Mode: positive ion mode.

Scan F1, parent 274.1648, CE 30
Big peaks [over 33%]: 88.1120 [C5H14N+] 100.0755 [C5H10NO+] 113.0596 [C6H9O2+] 155.1181 172.1442 193.1229 [C12H17O2+] 200.1396 211.1337 214.1562 221.1173 [C13H17O3+] 239.1278 [C13H19O4+] 242.1495 257.1382 [C13H21O5+]
Mid-size peaks [8 to 33%]: 54.0081 111.0798 [C7H11O+] 121.1005 [C9H13+]
Annotation: Best ion formula, uncertain: C13H24NO5+. Confidence 0.55. It comes off at 0.7 min.

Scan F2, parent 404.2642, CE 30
Big peaks [over 33%]: 88.1121 [C5H14N+] 113.0595 [C6H9O2+]
Mid-size peaks [8 to 33%]: 80.9196 82.0202 83.0855 [C6H11+] 173.9742 214.0202 260.8385
Annotation: Best ion formula, uncertain: C20H38NO7+. This scan alone may not settle the call. Confidence 0.89. It comes off at 0.7 min.

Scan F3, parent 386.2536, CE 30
Big peaks [over 33%]: 88.1119 [C5H14N+]
Mid-size peaks [8 to 33%]: 93.9451 102.1279 [C6H16N+] 177.9606
Annotation: Best ion formula, uncertain: C20H36NO6+. This scan alone may not settle the call. Confidence 0.85. The spectrum may be mixed. It comes off at 0.6 min.

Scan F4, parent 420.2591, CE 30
Big peaks [over 33%]: 74.0967 [C4H12N+] 92.9774 97.0646 [C6H9O+] 99.0440 [C5H7O2+] 101.0595 [C5H9O2+] 113.0590 [C6H9O2+] 272.0322
Annotation: Best ion formula, uncertain: C20H38NO8+. This scan alone may not settle the call. Confidence 0.89. It comes off at 0.7 min.

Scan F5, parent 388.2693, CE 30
Big peaks [over 33%]: 89.0596 [C4H9O2+] 133.0857 [C6H13O3+]
Mid-size peaks [8 to 33%]: 88.1120 [C5H14N+] 177.1120 [C8H17O4+] 371.2280
Small peaks [up to 8%]: 87.0436 [C4H7O2+] 123.0809 123.1170 [C9H15+] 131.0707 169.0860 [C9H13O3+] 174.1137 227.0899 327.2021
Annotation: Best ion formula, uncertain: C20H38NO6+. This scan alone may not settle the call. Confidence 0.88. The spectrum may be mixed. It comes off at 0.7 min.

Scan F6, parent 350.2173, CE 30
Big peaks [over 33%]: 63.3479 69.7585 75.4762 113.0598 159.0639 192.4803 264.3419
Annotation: Best ion formula, uncertain: C16H32NO7+. This scan alone may not settle the call. Some main peaks are unassigned, so the spectrum may be mixed. It comes off at 0.7 min.

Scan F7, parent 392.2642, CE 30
Big peaks [over 33%]: 88.1122 [C5H14N+] 97.0650 [C6H9O+] 99.0439 [C5H7O2+] 111.0806 [C7H11O+] 113.0596 [C6H9O2+] 115.0751 [C6H11O2+] 123.0807 [C8H11O+] 149.0236 [C8H5O3+]
Mid-size peaks [8 to 33%]: 60.0811 [C3H10N+] 169.0848 [C9H13O3+] 177.8266 266.7387
Annotation: Best ion formula, uncertain: C19H38NO7+. Confidence 0.61. The spectrum may be mixed. It comes off at 0.7 min.

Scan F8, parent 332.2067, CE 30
Big peaks [over 33%]: 88.1121 [C5H14N+] 95.0852 [C7H11+] 99.0803 [C6H11O+] 101.0598 [C5H9O2+] 102.1281 [C6H16N+] 123.0805 [C8H11O+] 167.1047 169.0859 [C9H13O3+] 240.8776
Annotation: Best ion formula, uncertain: C16H30NO6+. This scan alone may not settle the call. Confidence 0.88. It comes off at 0.7 min.

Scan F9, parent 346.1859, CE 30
Big peaks [over 33%]: 53.0788 88.1120 [C5H14N+] 95.0607 97.0648 [C6H9O+] 99.0435 [C5H7O2+] 113.0599 [C6H9O2+]
Annotation: Best ion formula, uncertain: C16H28NO7+. This scan alone may not settle the call. Confidence 0.86. The spectrum may be mixed. It comes off at 0.6 min.

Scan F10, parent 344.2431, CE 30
Big peaks [over 33%]: 89.0595 133.0857
Mid-size peaks [8 to 33%]: 88.1118 [C5H14N+] 177.1122 327.2019
Small peaks [up to 8%]: 81.1154 98.9598 113.0583 116.0709 [C5H10NO2+] 128.0704 [C6H10NO2+] 198.1225
Annotation: Best ion formula, uncertain: C18H34NO5+. This scan alone may not settle the call. Confidence 0.89. The spectrum may be mixed. It comes off at 0.6 min.

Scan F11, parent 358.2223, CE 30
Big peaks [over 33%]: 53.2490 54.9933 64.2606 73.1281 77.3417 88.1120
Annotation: Best ion formula, uncertain: C18H32NO6+. This scan alone may not settle the call. Some main peaks are unassigned, so the spectrum may be mixed. The spectrum may be mixed. It comes off at 0.6 min.

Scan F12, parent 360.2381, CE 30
Big peaks [over 33%]: 88.1119 [C5H14N+] 95.0857 [C7H11+]
Mid-size peaks [8 to 33%]: 94.3673 198.6159 240.2512
Annotation: Best ion formula, uncertain: C18H34NO6+. Confidence 0.52. The spectrum may be mixed. It comes off at 0.7 min.

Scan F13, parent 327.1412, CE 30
Big peaks [over 33%]: 89.0592 [C4H9O2+] 133.0860 [C6H13O3+]
Mid-size peaks [8 to 33%]: 111.0138 123.0804 [C8H11O+]
Annotation: Best ion formula, uncertain: C14H24NaO7+. This ion alone may not settle the call. Confidence 0.72. The spectrum may be mixed. It comes off at 0.6 min.

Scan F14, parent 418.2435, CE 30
Big peaks [over 33%]: 88.1120 [C5H14N+] 97.0646 [C6H9O+] 99.0445 [C5H7O2+] 101.0594 [C5H9O2+] 113.0595 [C6H9O2+] 120.0442 [C7H6NO+] 123.0802 [C8H11O+] 169.0868 214.0888
Mid-size peaks [8 to 33%]: 127.0758 [C7H11O2+] 153.9392
Annotation: Best ion formula, uncertain: C20H36NO8+. This scan alone may not settle the call. Confidence 0.84. The spectrum may be mixed. It comes off at 0.7 min.

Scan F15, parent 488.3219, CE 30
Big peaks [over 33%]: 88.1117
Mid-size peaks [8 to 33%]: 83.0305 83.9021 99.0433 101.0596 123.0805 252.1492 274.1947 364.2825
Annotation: Small ions: 123.0805 C8H11O+, 101.0596 C5H9O2+, 88.1117 C5H14N+. The spectrum may be mixed. It comes off at 0.6 min.

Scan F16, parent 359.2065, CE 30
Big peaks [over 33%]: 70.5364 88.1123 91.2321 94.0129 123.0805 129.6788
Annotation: Best ion formula, uncertain: C18H31O7+. This ion alone may not settle the call. Some main peaks are unassigned, so the spectrum may be mixed. It comes off at 0.6 min.

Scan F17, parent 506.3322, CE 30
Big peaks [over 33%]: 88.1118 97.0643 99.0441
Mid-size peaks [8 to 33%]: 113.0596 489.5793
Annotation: Formula candidates: C25H48NO9+ (87% of fragment height). Under C25H48NO9+: fragments: 113.0596 C6H9O2+, 99.0441 C5H7O2+, 97.0643 C6H9O+. The spectrum may be mixed. It comes off at 0.6 min.

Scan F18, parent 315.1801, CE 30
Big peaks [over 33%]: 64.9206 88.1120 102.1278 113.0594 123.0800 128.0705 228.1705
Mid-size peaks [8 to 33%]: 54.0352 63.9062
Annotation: Best ion formula, uncertain: C16H27O6+. This ion alone may not settle the call. Some main peaks are unassigned, so the spectrum may be mixed. The spectrum may be mixed. It comes off at 0.6 min.

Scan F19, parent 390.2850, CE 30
Big peaks [over 33%]: 88.1122 [C5H14N+] 97.0644 [C6H9O+] 149.0240 [C8H5O3+] 169.0854 [C9H13O3+]
Mid-size peaks [8 to 33%]: 113.0601 [C6H9O2+]
Annotation: Best ion formula, uncertain: C20H40NO6+. This scan alone may not settle the call. Confidence 0.86. The spectrum may be mixed. It comes off at 0.6 min.

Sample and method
Acquired on: Thermo Orbitrap ID-X Tribrid
Study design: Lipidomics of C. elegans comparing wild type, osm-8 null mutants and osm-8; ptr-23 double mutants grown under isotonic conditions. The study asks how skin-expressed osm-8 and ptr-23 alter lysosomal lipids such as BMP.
Run details: method: positive mode lipidomics, C18; run type: pooled QC; chromatography: Reversed phase; Thermo Accucore Vanquish C18+ UHPLC (100 x 2.1mm, 1.5um); material: Worms
Title: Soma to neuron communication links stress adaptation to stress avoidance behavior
